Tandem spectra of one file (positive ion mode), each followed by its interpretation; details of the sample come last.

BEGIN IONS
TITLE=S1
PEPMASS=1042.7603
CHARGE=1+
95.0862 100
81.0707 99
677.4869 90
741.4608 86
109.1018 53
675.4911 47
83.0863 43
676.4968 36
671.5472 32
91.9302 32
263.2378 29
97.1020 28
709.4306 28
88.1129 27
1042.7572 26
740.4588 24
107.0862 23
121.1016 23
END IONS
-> Fragments with one fitting formula: 121.1016 C9H13+, 109.1018 C8H13+, 107.0862 C8H11+, 97.1020 C7H13+, 95.0862 C7H11+, 88.1129 C5H14N+, 83.0863 C6H11+, 81.0707 C6H9+. tR 966 s.

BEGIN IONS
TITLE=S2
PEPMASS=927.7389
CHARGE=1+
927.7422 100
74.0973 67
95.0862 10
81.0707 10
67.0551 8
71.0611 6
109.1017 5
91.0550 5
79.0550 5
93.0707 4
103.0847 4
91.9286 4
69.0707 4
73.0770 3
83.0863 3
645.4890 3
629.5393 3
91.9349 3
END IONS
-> Best ion formula, uncertain: C59H100NaO6+. tR 969 s.

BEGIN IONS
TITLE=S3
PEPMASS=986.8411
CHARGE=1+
88.1128 100 C5H14N+
102.1284 58 C6H16N+
103.1318 14
130.1593 11 C8H20N+
114.1029 11
72.0563 5
85.1020 5 C6H13+
979.3109 4
132.0771 4
95.0863 4
335.7047 3
104.0711 3
END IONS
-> Best ion formula, uncertain: C59H113NNaO8+. This ion alone may not settle the call. Confidence 0.52. tR 972 s.

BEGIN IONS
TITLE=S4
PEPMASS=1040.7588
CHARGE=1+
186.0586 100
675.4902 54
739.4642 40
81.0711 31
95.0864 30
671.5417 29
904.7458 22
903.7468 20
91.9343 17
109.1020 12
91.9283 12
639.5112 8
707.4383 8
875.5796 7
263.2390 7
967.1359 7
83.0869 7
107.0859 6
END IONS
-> Fragments with one fitting formula: 109.1020 C8H13+, 107.0859 C8H11+, 95.0864 C7H11+, 83.0869 C6H11+, 81.0711 C6H9+. tR 971 s.

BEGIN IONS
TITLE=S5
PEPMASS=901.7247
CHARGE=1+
901.7271 100 C57H98NaO6+ precursor
81.0707 17 C6H9+
95.0863 15 C7H11+
67.0551 14 C5H7+
69.0706 7 C5H9+
109.1018 7 C8H13+
79.0550 6 C6H7+
91.0549 6 C7H7+
93.0706 5 C7H9+
602.5195 5
603.5262 5
74.0972 5
621.4879 5
601.5150 4
83.0862 4 C6H11+
600.5046 4
91.9302 4
575.5047 4
END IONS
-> Best ion formula, uncertain: C57H98NaO6+. tR 967 s.

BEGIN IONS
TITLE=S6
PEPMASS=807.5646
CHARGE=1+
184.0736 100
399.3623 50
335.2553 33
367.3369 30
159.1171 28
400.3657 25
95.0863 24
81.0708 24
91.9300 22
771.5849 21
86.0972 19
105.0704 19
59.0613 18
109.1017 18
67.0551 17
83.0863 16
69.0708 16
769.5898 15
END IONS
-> Fragments with one fitting formula: 159.1171 C12H15+, 109.1017 C8H13+, 105.0704 C8H9+, 95.0863 C7H11+, 86.0972 C5H12N+, 83.0863 C6H11+, 81.0708 C6H9+, 69.0708 C5H9+, 67.0551 C5H7+, 59.0613 C2H7N2+. tR 972 s.

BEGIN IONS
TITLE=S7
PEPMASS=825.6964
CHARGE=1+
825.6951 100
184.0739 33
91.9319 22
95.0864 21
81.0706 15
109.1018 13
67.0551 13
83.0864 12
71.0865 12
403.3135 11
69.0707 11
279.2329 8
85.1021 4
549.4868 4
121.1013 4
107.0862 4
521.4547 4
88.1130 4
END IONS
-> Fragments with one fitting formula: 121.1013 C9H13+, 109.1018 C8H13+, 107.0862 C8H11+, 95.0864 C7H11+, 88.1130 C5H14N+, 85.1021 C6H13+, 83.0864 C6H11+, 81.0706 C6H9+, 71.0865 C5H11+, 69.0707 C5H9+, 67.0551 C5H7+. tR 966 s.

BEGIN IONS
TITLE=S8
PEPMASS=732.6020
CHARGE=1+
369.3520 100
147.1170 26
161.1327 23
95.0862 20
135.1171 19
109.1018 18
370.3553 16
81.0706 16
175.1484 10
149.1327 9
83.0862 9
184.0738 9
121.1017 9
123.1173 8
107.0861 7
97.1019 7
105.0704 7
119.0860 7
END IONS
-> Fragments with one fitting formula: 161.1327 C12H17+, 149.1327 C11H17+, 147.1170 C11H15+, 135.1171 C10H15+, 123.1173 C9H15+, 121.1017 C9H13+, 119.0860 C9H11+, 109.1018 C8H13+, 107.0861 C8H11+, 105.0704 C8H9+, 97.1019 C7H13+, 95.0862 C7H11+, 83.0862 C6H11+, 81.0706 C6H9+. Candidate ion formulas, none certain: C41H82NO9+ (95% of fragment height). tR 967 s.

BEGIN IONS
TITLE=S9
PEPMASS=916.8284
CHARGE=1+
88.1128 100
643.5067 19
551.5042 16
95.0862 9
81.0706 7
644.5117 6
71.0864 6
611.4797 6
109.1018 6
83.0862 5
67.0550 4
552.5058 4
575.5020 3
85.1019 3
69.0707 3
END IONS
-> Fragments with one fitting formula: 109.1018 C8H13+, 95.0862 C7H11+, 88.1128 C5H14N+, 83.0862 C6H11+, 81.0706 C6H9+, 71.0864 C5H11+. tR 971 s.

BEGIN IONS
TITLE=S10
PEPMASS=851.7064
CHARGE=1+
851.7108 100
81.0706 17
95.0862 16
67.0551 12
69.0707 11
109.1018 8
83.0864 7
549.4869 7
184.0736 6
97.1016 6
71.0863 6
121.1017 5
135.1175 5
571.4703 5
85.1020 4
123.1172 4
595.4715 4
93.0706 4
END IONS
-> Fragments with one fitting formula: 135.1175 C10H15+, 123.1172 C9H15+, 121.1017 C9H13+, 109.1018 C8H13+, 97.1016 C7H13+, 95.0862 C7H11+, 93.0706 C7H9+, 85.1020 C6H13+, 83.0864 C6H11+, 81.0706 C6H9+, 71.0863 C5H11+, 69.0707 C5H9+, 67.0551 C5H7+. tR 967 s.

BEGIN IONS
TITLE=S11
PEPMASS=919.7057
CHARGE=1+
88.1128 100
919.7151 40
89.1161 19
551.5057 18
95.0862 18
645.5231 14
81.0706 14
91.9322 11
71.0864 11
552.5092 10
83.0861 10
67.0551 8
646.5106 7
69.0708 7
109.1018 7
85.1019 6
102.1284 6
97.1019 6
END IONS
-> Fragments with one fitting formula: 109.1018 C8H13+, 102.1284 C6H16N+, 97.1019 C7H13+, 95.0862 C7H11+, 88.1128 C5H14N+, 85.1019 C6H13+, 83.0861 C6H11+, 81.0706 C6H9+, 71.0864 C5H11+, 69.0708 C5H9+, 67.0551 C5H7+. tR 975 s.

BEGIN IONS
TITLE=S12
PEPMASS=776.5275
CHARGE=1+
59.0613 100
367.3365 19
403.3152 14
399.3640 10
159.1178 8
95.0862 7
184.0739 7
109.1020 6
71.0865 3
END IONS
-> Fragments with one fitting formula: 159.1178 C12H15+, 109.1020 C8H13+, 95.0862 C7H11+, 59.0613 C2H7N2+. tR 969 s.

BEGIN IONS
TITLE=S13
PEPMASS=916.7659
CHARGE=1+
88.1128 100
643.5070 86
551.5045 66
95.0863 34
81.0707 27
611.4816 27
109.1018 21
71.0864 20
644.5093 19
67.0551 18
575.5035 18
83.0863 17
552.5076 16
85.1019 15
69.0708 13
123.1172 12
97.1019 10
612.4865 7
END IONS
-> Fragments with one fitting formula: 123.1172 C9H15+, 109.1018 C8H13+, 97.1019 C7H13+, 95.0863 C7H11+, 88.1128 C5H14N+, 85.1019 C6H13+, 83.0863 C6H11+, 81.0707 C6H9+, 71.0864 C5H11+, 69.0708 C5H9+, 67.0551 C5H7+. tR 965 s.

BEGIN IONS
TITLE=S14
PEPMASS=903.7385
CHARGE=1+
903.7421 100 C57H100NaO6+ precursor
81.0706 16 C6H9+
95.0862 12 C7H11+
67.0551 12 C5H7+
109.1017 7 C8H13+
69.0708 7 C5H9+
601.5192 6
623.5048 5
93.0703 5 C7H9+
603.5246 4
121.1014 4 C9H13+
83.0863 4 C6H11+
107.0863 4 C8H11+
621.4863 4 C39H66NaO4+
79.0550 4 C6H7+
74.0973 4
599.5060 3
97.1019 3 C7H13+
END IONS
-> Best ion formula, uncertain: C57H100NaO6+. Confidence 0.70. tR 976 s.

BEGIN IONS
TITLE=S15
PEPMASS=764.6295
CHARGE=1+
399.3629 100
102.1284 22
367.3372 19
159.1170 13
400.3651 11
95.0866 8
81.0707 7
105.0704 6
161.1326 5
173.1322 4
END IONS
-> Fragments with one fitting formula: 105.0704 C8H9+, 102.1284 C6H16N+, 95.0866 C7H11+, 81.0707 C6H9+. tR 972 s.

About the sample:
Source: Homo sapiens
Acquired on: Q-Exactive
Preparation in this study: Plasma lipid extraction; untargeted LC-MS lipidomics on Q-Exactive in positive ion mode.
Material: plasma
Clinical group: early-stage lung cancer
Method: positive mode LC-MS, Q-Exactive
Data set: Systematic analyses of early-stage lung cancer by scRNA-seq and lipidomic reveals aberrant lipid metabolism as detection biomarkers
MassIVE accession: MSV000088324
